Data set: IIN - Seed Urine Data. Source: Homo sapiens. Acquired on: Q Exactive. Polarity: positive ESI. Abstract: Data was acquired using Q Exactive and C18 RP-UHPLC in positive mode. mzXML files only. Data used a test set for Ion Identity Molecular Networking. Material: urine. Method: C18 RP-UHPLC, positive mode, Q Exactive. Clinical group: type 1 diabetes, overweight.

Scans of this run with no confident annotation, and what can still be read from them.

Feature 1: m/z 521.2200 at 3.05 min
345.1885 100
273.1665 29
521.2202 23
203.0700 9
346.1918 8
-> Mass differences fit C6H8O6 to 345.1885. Ranked ion formulas (unconfirmed): C27H37O8S+ (score 0.21, explains 95%).

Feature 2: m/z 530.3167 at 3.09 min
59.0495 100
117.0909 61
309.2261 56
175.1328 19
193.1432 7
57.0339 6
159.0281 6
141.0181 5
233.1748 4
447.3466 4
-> Ranked ion formulas (unconfirmed): C23H48NO12+ (score 0.70, explains 85%). If right, neutral C23H44O12, [M+NH4]+. Under C23H48NO12+: main product ions: 309.2261 C15H33O6+, 193.1432 C9H21O4+, 175.1328 C9H19O3+, 159.0281 C6H7O5+, 141.0181 C6H5O4+, 117.0909 C6H13O2+, 59.0495 C3H7O+, 57.0339 C3H5O+.

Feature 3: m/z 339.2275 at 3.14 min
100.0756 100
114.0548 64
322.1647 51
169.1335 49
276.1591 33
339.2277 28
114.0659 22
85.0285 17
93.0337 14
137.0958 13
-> Ion formula probably C18H31N2O4+. Estimated probability 0.61.
Peak assignments: m/z 339.2277 C18H31N2O4+ precursor; m/z 276.1591 C16H22NO3+; m/z 169.1335 C9H17N2O+; m/z 137.0958 C9H13O+; m/z 114.0548 C5H8NO2+; m/z 100.0756 C5H10NO+; m/z 93.0337 C6H5O+; m/z 85.0285 C4H5O2+
